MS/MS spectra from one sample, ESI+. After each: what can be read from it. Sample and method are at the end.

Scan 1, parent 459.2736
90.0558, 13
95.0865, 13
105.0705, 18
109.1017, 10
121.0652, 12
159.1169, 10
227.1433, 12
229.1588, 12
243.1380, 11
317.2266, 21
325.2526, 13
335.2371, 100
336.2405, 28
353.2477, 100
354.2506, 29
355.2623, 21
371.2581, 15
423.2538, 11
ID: Best ion formula, uncertain: C27H39O6+. Confidence 0.81. Retention 10.2 min.
Annotated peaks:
  m/z 95.0865 C7H11+
  m/z 105.0705 C8H9+
  m/z 109.1017 C8H13+
  m/z 121.0652 C8H9O+
  m/z 159.1169 C12H15+
  m/z 227.1433 C16H19O+
  m/z 229.1588 C16H21O+
  m/z 243.1380 C16H19O2+
  m/z 317.2266 C24H29+
  m/z 325.2526 C23H33O+
  m/z 335.2371 C24H31O+
  m/z 353.2477 C24H33O2+
  m/z 371.2581 C24H35O3+
  m/z 423.2538 C27H35O4+

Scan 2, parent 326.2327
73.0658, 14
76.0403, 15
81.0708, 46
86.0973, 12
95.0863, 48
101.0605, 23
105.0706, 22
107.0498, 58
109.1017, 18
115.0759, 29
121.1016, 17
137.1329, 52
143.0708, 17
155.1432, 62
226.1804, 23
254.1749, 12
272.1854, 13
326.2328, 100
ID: C18H32NO4+; most likely C18H31NO4 as [M+H]+. No structure assigned. Confidence 0.83. Retention 10.2 min.
Annotated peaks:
  m/z 73.0658 C4H9O+
  m/z 76.0403 C2H6NO2+
  m/z 81.0708 C6H9+
  m/z 86.0973 C5H12N+
  m/z 95.0863 C7H11+
  m/z 101.0605 C5H9O2+
  m/z 105.0706 C8H9+
  m/z 107.0498 C7H7O+
  m/z 109.1017 C8H13+
  m/z 115.0759 C6H11O2+
  m/z 121.1016 C9H13+
  m/z 137.1329 C10H17+
  m/z 155.1432 C10H19O+
  m/z 226.1804 C13H24NO2+
  m/z 254.1749 C14H24NO3+
  m/z 272.1854 C14H26NO4+
  m/z 326.2328 C18H32NO4+ precursor

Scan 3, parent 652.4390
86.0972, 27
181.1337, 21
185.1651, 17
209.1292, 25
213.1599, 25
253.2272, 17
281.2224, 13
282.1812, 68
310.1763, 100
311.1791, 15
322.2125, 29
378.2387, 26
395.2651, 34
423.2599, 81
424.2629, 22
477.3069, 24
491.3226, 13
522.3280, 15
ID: C32H58N7O7+; most likely C32H54N6O7 as [M+NH4]+. No structure assigned. Confidence 0.77. Retention 10.2 min.
Annotated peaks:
  m/z 86.0972 C5H12N+
  m/z 181.1337 C10H17N2O+
  m/z 185.1651 C10H21N2O+
  m/z 209.1292 C11H17N2O2+
  m/z 213.1599 C11H21N2O2+
  m/z 281.2224 C16H29N2O2+
  m/z 282.1812 C14H24N3O3+
  m/z 310.1763 C15H24N3O4+

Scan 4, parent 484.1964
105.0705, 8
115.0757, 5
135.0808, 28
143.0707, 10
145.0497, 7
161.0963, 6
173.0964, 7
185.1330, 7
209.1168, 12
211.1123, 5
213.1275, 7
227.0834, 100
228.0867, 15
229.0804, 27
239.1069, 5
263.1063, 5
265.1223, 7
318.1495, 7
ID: C26H30NO8+; most likely C26H29NO8 as [M+H]+. No structure assigned. Retention 10.2 min.

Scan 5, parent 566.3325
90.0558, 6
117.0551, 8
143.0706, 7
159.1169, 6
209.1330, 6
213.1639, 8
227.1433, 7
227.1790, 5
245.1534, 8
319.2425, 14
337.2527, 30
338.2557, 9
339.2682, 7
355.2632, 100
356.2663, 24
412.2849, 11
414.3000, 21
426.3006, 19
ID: [M+H]+ of C30H47NO9; a weak lead is CC(CCC(=O)NCC(=O)O)C1CCC2C3C(O)CC4CC(OC(=O)CCC(=O)O)CCC4(C)C3CC(O)C12C or something close to it. Likely class: Steroids and steroid derivatives. Confidence 0.51. Retention 10.2 min.
Annotated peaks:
  m/z 90.0558 C3H8NO2+
  m/z 117.0551 C5H9O3+
  m/z 159.1169 C12H15+
  m/z 209.1330 C16H17+
  m/z 213.1639 C16H21+
  m/z 227.1433 C16H19O+
  m/z 337.2527 C24H33O+
  m/z 339.2682 C24H35O+
  m/z 355.2632 C24H35O2+
  m/z 412.2849 C26H38NO3+
  m/z 414.3000 C26H40NO3+
  m/z 426.3006 C27H40NO3+
Candidates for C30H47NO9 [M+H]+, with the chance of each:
  CC(CCC(=O)NCC(=O)O)C1CCC2C3C(O)CC4CC(OC(=O)CCC(=O)O)CCC4(C)C3CC(O)C12C 35%
  not listed 65%

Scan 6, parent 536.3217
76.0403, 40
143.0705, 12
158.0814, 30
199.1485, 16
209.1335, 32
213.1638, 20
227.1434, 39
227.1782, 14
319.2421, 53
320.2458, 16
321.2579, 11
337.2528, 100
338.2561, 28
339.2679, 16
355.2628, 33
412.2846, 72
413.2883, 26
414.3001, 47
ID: No annotation. Retention 10.2 min.

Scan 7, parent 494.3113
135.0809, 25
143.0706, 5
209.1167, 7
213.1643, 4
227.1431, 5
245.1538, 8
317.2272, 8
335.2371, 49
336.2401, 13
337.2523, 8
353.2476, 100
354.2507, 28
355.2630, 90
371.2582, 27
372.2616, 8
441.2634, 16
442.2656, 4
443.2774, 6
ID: Tentative formulas, best first: C27H44NO7+ (82% of fragment height). Assuming C27H44NO7+: peaks explained: 441.2634 C27H37O5+, 371.2582 C24H35O3+, 355.2630 C24H35O2+, 353.2476 C24H33O2+, 337.2523 C24H33O+, 335.2371 C24H31O+, 317.2272 C24H29+, 245.1538 C16H21O2+, 227.1431 C16H19O+, 213.1643 C16H21+, 135.0809 C9H11O+. Retention 10.3 min.

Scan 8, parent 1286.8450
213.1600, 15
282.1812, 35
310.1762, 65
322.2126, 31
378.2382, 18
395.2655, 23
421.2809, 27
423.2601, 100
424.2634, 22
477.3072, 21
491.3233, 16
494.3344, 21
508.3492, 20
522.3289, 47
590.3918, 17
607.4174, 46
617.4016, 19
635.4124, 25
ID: C64H112N13O14+; most likely C32H54N6O7 as [2M+NH4]+. No structure assigned. Another ion of the same compound would help confirm this. Confidence 0.86. Retention 10.3 min.
Annotated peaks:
  m/z 213.1600 C11H21N2O2+
  m/z 378.2382 C16H28N9O2+

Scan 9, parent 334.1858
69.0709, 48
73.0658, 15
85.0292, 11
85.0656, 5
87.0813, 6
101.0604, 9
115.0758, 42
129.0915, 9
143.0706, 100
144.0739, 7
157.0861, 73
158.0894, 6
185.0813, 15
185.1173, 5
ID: C15H28NO7+; most likely C15H24O7 as [M+NH4]+. No structure assigned. Confidence 0.86. Retention 10.3 min.
Annotated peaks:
  m/z 69.0709 C5H9+
  m/z 73.0658 C4H9O+
  m/z 85.0292 C4H5O2+
  m/z 85.0656 C5H9O+
  m/z 87.0813 C5H11O+
  m/z 101.0604 C5H9O2+
  m/z 115.0758 C6H11O2+
  m/z 129.0915 C7H13O2+
  m/z 157.0861 C8H13O3+
  m/z 185.0813 C9H13O4+
  m/z 185.1173 C10H17O3+

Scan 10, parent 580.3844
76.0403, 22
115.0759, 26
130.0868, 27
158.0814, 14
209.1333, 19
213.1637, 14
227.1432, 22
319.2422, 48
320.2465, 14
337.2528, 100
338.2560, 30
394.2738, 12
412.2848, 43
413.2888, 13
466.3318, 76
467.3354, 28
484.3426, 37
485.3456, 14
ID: C32H54NO8+; most likely C32H53NO8 as [M+H]+. No structure assigned. Confidence 0.97. Retention 10.3 min.
Annotated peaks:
  m/z 76.0403 C2H6NO2+
  m/z 115.0759 C6H11O2+
  m/z 130.0868 C6H12NO2+
  m/z 158.0814 C7H12NO3+
  m/z 209.1333 C16H17+
  m/z 213.1637 C16H21+
  m/z 227.1432 C16H19O+
  m/z 394.2738 C23H38O5+•
  m/z 412.2848 C23H40O6+•
  m/z 466.3318 C30H44NO3+
  m/z 484.3426 C30H46NO4+

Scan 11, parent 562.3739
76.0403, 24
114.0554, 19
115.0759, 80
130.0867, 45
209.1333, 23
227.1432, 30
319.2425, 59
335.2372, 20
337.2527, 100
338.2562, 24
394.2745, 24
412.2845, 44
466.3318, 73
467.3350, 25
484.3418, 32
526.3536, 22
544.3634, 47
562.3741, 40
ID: Best ion formula, uncertain: C32H52NO7+. Confidence 0.54. Retention 10.3 min.
Annotated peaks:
  m/z 76.0403 C2H6NO2+
  m/z 114.0554 C5H8NO2+
  m/z 115.0759 C6H11O2+
  m/z 130.0867 C6H12NO2+
  m/z 209.1333 C16H17+
  m/z 227.1432 C16H19O+
  m/z 337.2527 C24H33O+
  m/z 394.2745 C23H38O5+•
  m/z 412.2845 C26H38NO3+
  m/z 466.3318 C30H44NO3+
  m/z 526.3536 C32H48NO5+
  m/z 544.3634 C32H50NO6+
  m/z 562.3741 C32H52NO7+ precursor

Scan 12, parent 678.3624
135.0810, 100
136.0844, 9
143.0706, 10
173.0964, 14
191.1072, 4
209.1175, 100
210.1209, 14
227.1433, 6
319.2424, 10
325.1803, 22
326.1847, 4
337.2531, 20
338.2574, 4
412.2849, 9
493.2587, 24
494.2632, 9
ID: Tentatively CC(C)(c1ccc(OCC(O)CO)cc1)c1ccc(OCC(O)COc2ccc(C(C)(C)c3ccc(OCC(O)CO)cc3)cc2)cc1 (C39H48O9, [M+NH4]+). Confidence 0.53. Retention 10.3 min.
Annotated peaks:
  m/z 135.0810 C9H11O+
  m/z 173.0964 C12H13O+
  m/z 191.1072 C12H15O2+
  m/z 209.1175 C12H17O3+
  m/z 227.1433 C16H19O+
  m/z 319.2424 C24H31+
  m/z 325.1803 C21H25O3+
  m/z 337.2531 C24H33O+
  m/z 412.2849 C26H38NO3+
  m/z 493.2587 C30H37O6+
Candidates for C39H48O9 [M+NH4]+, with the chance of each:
  CC(C)(c1ccc(OCC(O)CO)cc1)c1ccc(OCC(O)COc2ccc(C(C)(C)c3ccc(OCC(O)CO)cc3)cc2)cc1 53%
  COC(O)COc1ccc(C(C)(C)c2ccc(OCC(O)COc3ccc(C(C)(C)c4ccc(OCC(O)OC)cc4)cc3)cc2)cc1 9%
  not listed 38%

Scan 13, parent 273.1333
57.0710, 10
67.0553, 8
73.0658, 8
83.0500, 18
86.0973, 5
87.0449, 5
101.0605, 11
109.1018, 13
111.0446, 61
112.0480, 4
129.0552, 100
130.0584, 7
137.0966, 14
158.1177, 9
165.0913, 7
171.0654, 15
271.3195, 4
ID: C13H21O6+; most likely C13H20O6 as [M+H]+. No structure assigned. Confidence 0.85. Retention 10.3 min.
Annotated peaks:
  m/z 57.0710 C4H9+
  m/z 67.0553 C5H7+
  m/z 73.0658 C4H9O+
  m/z 83.0500 C5H7O+
  m/z 87.0449 C4H7O2+
  m/z 101.0605 C5H9O2+
  m/z 109.1018 C8H13+
  m/z 111.0446 C6H7O2+
  m/z 129.0552 C6H9O3+
  m/z 137.0966 C9H13O+
  m/z 165.0913 C10H13O2+
  m/z 171.0654 C8H11O4+

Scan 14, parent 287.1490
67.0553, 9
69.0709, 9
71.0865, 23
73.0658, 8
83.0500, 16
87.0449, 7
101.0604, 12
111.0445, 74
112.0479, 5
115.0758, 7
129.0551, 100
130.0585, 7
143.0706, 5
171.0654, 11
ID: Best ion formula, uncertain: C14H23O6+. Confidence 0.82. Retention 10.3 min.
Annotated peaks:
  m/z 67.0553 C5H7+
  m/z 69.0709 C5H9+
  m/z 71.0865 C5H11+
  m/z 73.0658 C4H9O+
  m/z 83.0500 C5H7O+
  m/z 87.0449 C4H7O2+
  m/z 101.0604 C5H9O2+
  m/z 111.0445 C6H7O2+
  m/z 115.0758 C6H11O2+
  m/z 129.0551 C6H9O3+
  m/z 171.0654 C8H11O4+

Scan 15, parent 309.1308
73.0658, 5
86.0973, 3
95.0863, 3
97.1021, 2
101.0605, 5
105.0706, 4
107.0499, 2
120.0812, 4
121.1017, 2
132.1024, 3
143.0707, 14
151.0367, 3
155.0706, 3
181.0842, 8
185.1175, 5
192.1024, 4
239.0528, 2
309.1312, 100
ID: Fragments with one fitting formula: 155.0706 C8H11O3+, 132.1024 C6H14NO2+, 121.1017 C9H13+, 120.0812 C8H10N+, 107.0499 C7H7O+, 105.0706 C8H9+, 101.0605 C5H9O2+, 97.1021 C7H13+, 95.0863 C7H11+, 86.0973 C5H12N+. Possible markers: 120.0812 (phenylalanine immonium), 86.0973 (leucine or isoleucine immonium). Retention 10.3 min.

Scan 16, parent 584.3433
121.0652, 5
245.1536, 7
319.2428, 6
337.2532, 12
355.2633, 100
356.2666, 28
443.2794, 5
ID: Best ion formula, uncertain: C30H50NO10+. Confidence 0.50. Retention 10.3 min.
Annotated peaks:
  m/z 121.0652 C8H9O+
  m/z 245.1536 C16H21O2+
  m/z 319.2428 C24H31+
  m/z 355.2633 C24H35O2+
  m/z 443.2794 C27H39O5+

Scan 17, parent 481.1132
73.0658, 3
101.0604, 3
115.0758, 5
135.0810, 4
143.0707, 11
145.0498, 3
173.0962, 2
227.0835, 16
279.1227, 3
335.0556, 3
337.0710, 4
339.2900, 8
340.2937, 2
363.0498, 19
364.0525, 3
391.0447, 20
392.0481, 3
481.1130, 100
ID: Precursor loses C6H10O4 to 335.0556. Fragments with one fitting formula: 135.0810 C9H11O+, 115.0758 C6H11O2+, 101.0604 C5H9O2+. Retention 10.3 min.

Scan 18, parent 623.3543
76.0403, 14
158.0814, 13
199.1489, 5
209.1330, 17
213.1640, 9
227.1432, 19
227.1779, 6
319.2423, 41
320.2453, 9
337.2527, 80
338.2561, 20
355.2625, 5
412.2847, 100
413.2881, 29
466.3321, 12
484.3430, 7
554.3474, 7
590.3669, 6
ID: Tentative formulas, best first: C32H51N2O10+ (86% of fragment height). Retention 10.3 min.

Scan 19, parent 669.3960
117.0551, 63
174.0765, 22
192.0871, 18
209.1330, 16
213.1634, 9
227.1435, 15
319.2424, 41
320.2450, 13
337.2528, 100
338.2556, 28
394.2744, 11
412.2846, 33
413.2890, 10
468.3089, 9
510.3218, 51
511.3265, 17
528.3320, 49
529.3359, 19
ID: C34H57N2O11+; most likely C34H53NO11 as [M+NH4]+. No structure assigned. Confidence 0.83. Retention 10.3 min.
Annotated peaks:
  m/z 117.0551 C5H9O3+
  m/z 174.0765 C7H12NO4+
  m/z 192.0871 C7H14NO5+
  m/z 209.1330 C16H17+
  m/z 227.1435 C16H19O+
  m/z 319.2424 C24H31+
  m/z 337.2528 C24H33O+
  m/z 394.2744 C23H38O5+•
  m/z 412.2846 C26H38NO3+
  m/z 510.3218 C31H44NO5+
  m/z 528.3320 C31H46NO6+

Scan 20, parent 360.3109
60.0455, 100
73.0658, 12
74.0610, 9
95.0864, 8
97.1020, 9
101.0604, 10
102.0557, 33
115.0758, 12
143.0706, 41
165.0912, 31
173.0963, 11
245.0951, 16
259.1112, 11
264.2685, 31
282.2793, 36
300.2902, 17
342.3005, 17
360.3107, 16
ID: Likely the lipid Cer 20:0;O3 (C20H41NO4, [M+H]+). Confidence 0.75. Retention 10.3 min.
Annotated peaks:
  m/z 60.0455 C2H6NO+
  m/z 73.0658 C4H9O+
  m/z 74.0610 C3H8NO+
  m/z 95.0864 C7H11+
  m/z 97.1020 C7H13+
  m/z 101.0604 C5H9O2+
  m/z 102.0557 C4H8NO2+
  m/z 115.0758 C6H11O2+
  m/z 165.0912 C10H13O2+
  m/z 264.2685 C18H34N+
  m/z 282.2793 C18H36NO+
  m/z 300.2902 C18H38NO2+
  m/z 342.3005 C20H40NO3+
  m/z 360.3107 C20H42NO4+ precursor

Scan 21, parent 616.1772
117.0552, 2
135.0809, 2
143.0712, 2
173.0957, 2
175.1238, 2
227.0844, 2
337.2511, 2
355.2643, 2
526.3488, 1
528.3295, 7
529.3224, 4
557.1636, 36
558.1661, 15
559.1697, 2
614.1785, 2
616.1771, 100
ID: Fragments with one fitting formula: 135.0809 C9H11O+, 117.0552 C5H9O3+. Retention 10.4 min.

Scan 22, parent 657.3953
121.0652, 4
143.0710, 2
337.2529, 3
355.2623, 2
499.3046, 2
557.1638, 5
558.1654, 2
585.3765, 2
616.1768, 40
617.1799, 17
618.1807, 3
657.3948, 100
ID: Best ion formula, uncertain: C32H54N6NaO7+. Another ion of the same compound would help confirm this. Retention 10.4 min.

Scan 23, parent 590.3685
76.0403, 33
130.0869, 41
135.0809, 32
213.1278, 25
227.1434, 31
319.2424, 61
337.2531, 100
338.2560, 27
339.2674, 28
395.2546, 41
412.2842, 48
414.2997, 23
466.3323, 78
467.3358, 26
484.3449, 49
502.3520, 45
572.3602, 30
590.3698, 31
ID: C33H52NO8+; most likely C33H51NO8 as [M+H]+. No structure assigned. Confidence 0.86. Retention 10.4 min.
Annotated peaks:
  m/z 76.0403 C2H6NO2+
  m/z 130.0869 C6H12NO2+
  m/z 135.0809 C9H11O+
  m/z 213.1278 C15H17O+
  m/z 227.1434 C16H19O+
  m/z 319.2424 C24H31+
  m/z 337.2531 C24H33O+
  m/z 466.3323 C30H44NO3+
  m/z 484.3449 C30H46NO4+
  m/z 572.3602 C33H50NO7+
  m/z 590.3698 C33H52NO8+ precursor
Candidates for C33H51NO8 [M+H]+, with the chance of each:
  CC(CCC(=O)NCC(=O)O)C1CCC2C3C(=O)CC4CC(OC(=O)CCCCCC(=O)O)CCC4(C)C3CCC12C (in silico) 10%
  not listed 90%

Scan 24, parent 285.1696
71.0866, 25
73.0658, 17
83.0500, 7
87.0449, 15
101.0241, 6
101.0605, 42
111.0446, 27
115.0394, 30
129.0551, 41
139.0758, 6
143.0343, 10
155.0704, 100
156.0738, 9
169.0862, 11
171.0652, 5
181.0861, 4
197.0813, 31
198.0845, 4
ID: Best ion formula, uncertain: C15H25O5+. This scan alone may not settle the call. Confidence 0.77. Retention 10.4 min.
Annotated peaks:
  m/z 71.0866 C5H11+
  m/z 73.0658 C4H9O+
  m/z 83.0500 C5H7O+
  m/z 87.0449 C4H7O2+
  m/z 101.0241 C4H5O3+
  m/z 101.0605 C5H9O2+
  m/z 111.0446 C6H7O2+
  m/z 115.0394 C5H7O3+
  m/z 129.0551 C6H9O3+
  m/z 139.0758 C8H11O2+
  m/z 143.0343 C6H7O4+
  m/z 155.0704 C8H11O3+
  m/z 169.0862 C9H13O3+
  m/z 171.0652 C8H11O4+
  m/z 181.0861 C10H13O3+
  m/z 197.0813 C10H13O4+

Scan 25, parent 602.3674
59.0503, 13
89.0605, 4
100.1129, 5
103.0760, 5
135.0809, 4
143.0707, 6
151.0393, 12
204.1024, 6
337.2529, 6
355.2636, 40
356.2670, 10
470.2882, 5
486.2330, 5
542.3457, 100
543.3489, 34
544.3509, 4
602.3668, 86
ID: C32H53NNaO8+; most likely C32H53NO8 as [M+Na]+. No structure assigned. Another ion of the same compound would help confirm this. Confidence 0.76. Retention 10.4 min.
Annotated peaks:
  m/z 59.0503 C3H7O+
  m/z 100.1129 C6H14N+
  m/z 103.0760 C5H11O2+
  m/z 135.0809 C9H11O+
  m/z 151.0393 C8H7O3+
  m/z 204.1024 C12H14NO2+
  m/z 337.2529 C24H33O+
  m/z 355.2636 C24H35O2+
  m/z 470.2882 C26H41NNaO5+
  m/z 542.3457 C30H49NNaO6+
  m/z 602.3668 C32H53NNaO8+ precursor

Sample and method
Source: Fusarium fujikuroi
Instrument: Q Exactive
Study design: Fusarium fujikuroi was grown in high- or low-nitrogen ICI medium, with or without conditioned medium from Ralstonia solanacearum GMI1000 or its ralsolamycin-deficient ΔrmyA mutant. The study asks how the bacterial lipopeptide ralsolamycin changes fungal secondary metabolite production.
Treatment: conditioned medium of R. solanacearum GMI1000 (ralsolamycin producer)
Medium: high-nitrogen ICI medium (60 mM NH4NO3)
Material: culture extract
Data set: Fusarium
Keywords: Co-Culture 10% ICI 100% ICI
Repository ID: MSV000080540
